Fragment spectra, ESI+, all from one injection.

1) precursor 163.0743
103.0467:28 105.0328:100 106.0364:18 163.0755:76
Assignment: Best ion formula, uncertain: C10H11O2+. A better scan would help confirm this. (p = 0.90). Retention time: 8.0 min.
Ranked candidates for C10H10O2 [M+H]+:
3-methoxy-1-phenylprop-2-en-1-one, COC=CC(=O)c1ccccc1: 0.10
Benzoylacetone, CC(=O)CC(=O)c1ccccc1: 0.04
not listed: 0.86

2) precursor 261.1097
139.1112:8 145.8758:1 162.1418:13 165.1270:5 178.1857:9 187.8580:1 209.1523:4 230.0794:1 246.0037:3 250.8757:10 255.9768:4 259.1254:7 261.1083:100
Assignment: The ion is C13H18NaO4+. Another ion of the same compound would help confirm this. Retention time: 8.1 min.

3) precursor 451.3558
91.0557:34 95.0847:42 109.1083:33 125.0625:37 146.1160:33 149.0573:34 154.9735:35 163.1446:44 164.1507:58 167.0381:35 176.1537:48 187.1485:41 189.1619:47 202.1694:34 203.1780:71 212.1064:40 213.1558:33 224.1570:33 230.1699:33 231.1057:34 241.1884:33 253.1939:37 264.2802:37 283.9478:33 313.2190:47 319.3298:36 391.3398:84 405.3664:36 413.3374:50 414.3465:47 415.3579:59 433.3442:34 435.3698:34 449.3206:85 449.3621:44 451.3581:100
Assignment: Best ion formula, uncertain: C31H47O2+. A better scan would help confirm this. Much of the strong signal is not assigned to this ion. Retention time: 8.1 min.

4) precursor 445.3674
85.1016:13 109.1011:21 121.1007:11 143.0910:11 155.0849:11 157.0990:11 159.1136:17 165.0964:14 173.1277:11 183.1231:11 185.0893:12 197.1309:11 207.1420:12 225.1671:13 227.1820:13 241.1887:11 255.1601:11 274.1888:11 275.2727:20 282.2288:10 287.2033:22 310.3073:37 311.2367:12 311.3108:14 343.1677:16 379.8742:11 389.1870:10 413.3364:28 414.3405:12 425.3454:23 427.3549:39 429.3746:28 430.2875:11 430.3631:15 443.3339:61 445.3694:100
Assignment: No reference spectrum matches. No confident formula. Precursor loses H2O to 427.3549. Low-mass fragments fit 155.0849 C12H11+, 121.1007 C9H13+, 109.1011 C8H13+, 85.1016 C6H13+. Retention time: 8.1 min.

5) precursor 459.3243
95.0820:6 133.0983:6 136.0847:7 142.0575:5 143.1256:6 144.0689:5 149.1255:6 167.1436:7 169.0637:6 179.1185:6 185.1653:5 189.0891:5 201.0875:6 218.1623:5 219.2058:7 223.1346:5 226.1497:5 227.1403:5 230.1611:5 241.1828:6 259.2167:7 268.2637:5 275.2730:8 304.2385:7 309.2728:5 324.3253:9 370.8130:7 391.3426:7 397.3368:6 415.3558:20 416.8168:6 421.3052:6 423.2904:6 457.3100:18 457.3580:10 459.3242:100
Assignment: Best ion formula, uncertain: C30H44NaO2+. Another ion of the same compound would help confirm this. Retention time: 8.2 min.

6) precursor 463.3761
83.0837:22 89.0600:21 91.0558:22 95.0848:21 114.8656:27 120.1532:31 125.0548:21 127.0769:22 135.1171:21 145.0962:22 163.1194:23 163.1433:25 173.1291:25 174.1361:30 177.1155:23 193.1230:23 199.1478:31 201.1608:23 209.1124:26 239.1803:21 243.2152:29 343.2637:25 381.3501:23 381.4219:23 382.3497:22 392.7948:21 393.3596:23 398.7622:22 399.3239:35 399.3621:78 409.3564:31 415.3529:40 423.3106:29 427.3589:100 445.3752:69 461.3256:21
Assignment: Best ion formula, uncertain: C29H51O4+. A better scan would help confirm this. Much of the strong signal is not assigned to this ion. Retention time: 8.2 min.

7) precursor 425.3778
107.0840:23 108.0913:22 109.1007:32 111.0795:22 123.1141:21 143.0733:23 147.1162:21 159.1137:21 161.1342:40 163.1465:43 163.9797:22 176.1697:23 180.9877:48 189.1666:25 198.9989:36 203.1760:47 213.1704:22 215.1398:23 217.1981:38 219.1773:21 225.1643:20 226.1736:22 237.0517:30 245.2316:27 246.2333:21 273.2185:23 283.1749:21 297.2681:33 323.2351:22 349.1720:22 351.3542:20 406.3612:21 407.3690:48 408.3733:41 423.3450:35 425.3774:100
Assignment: Best ion formula, uncertain: C30H49O+. Much of the strong signal is not assigned to this ion. Retention time: 8.3 min.

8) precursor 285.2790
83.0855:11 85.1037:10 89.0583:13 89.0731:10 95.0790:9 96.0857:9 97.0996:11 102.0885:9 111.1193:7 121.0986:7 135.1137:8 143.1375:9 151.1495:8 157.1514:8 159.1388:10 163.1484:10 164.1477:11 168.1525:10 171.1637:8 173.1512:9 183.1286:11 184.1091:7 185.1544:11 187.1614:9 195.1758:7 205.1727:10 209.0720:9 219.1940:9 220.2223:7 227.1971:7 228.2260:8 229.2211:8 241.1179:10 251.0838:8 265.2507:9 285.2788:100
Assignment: Best ion formula, uncertain: C18H37O2+. Retention time: 8.3 min.

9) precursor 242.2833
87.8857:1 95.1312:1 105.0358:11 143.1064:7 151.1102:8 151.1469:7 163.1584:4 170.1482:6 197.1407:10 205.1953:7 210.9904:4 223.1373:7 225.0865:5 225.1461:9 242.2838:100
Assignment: Best ion formula, uncertain: C16H36N+. A better scan would help confirm this. Retention time: 8.4 min.

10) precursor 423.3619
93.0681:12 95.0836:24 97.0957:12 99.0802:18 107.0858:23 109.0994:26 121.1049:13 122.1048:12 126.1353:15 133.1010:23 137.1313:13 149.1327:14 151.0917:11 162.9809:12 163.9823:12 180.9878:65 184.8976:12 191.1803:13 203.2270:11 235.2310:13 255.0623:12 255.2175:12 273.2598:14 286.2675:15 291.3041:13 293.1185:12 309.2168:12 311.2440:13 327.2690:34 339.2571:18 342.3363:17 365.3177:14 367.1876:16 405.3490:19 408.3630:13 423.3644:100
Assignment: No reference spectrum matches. No confident formula. Precursor loses H2O to 405.3490. Low-mass fragments fit 149.1327 C11H17+, 137.1313 C10H17+, 133.1010 C10H13+, 107.0858 C8H11+, 99.0802 C6H11O+. Retention time: 8.5 min.

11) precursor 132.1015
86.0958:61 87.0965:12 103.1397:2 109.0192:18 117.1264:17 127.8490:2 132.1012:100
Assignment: [M+H]+ of C6H13NO2; a weak lead is Leucine, CC(C)CC(N)C(=O)O or something close to it. Likely class: Carboxylic acids and derivatives. A better scan would help confirm this. (p = 0.58). Retention time: 8.5 min.
Ranked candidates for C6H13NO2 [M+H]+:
Leucine, CC(C)CC(N)C(=O)O: 0.58
Isoleucine, CCC(C)C(N)C(=O)O: 0.05
not listed: 0.37

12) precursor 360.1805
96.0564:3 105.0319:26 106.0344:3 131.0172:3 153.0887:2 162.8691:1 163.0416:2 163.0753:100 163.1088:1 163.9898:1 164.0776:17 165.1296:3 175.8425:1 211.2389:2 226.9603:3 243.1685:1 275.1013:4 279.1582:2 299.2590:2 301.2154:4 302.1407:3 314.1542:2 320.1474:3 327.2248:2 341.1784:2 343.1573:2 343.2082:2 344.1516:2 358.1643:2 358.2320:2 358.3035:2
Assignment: Best ion formula, uncertain: C20H26NO5+. A better scan would help confirm this. (p = 0.81). Retention time: 8.6 min.

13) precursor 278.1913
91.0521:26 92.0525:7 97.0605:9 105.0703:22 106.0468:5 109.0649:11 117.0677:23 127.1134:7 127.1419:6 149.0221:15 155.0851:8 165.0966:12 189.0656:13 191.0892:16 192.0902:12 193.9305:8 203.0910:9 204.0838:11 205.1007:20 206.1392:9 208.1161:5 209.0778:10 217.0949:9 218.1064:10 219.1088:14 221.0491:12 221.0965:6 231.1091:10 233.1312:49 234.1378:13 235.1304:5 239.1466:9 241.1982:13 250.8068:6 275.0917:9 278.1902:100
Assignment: The ion is C20H24N+. Retention time: 8.8 min.

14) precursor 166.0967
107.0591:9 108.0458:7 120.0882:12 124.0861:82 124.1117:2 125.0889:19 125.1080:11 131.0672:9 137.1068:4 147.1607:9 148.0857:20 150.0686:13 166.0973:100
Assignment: C8H12N3O+; most likely C8H11N3O as [M+H]+. No structure assigned. A better scan would help confirm this. (p = 0.76). Retention time: 9.0 min.

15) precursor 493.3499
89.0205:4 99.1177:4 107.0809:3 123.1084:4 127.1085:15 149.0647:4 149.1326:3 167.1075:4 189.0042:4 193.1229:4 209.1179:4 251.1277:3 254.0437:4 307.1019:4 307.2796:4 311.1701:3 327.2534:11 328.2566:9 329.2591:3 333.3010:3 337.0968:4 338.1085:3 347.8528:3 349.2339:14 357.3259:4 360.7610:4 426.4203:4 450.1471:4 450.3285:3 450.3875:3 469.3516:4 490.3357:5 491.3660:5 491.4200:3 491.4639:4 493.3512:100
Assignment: Best ion formula, uncertain: C27H50NaO6+. Retention time: 9.0 min.

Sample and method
Source: Homo sapiens
Acquired on: maXis
Preparation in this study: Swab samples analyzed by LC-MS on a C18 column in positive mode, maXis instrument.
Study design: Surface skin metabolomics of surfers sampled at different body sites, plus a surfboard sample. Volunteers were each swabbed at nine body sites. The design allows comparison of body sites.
Method: C18 column, positive mode, maXis
Material: skin swab, foot
Data set: Surferbiome London
Tags: surferbiome, american gut
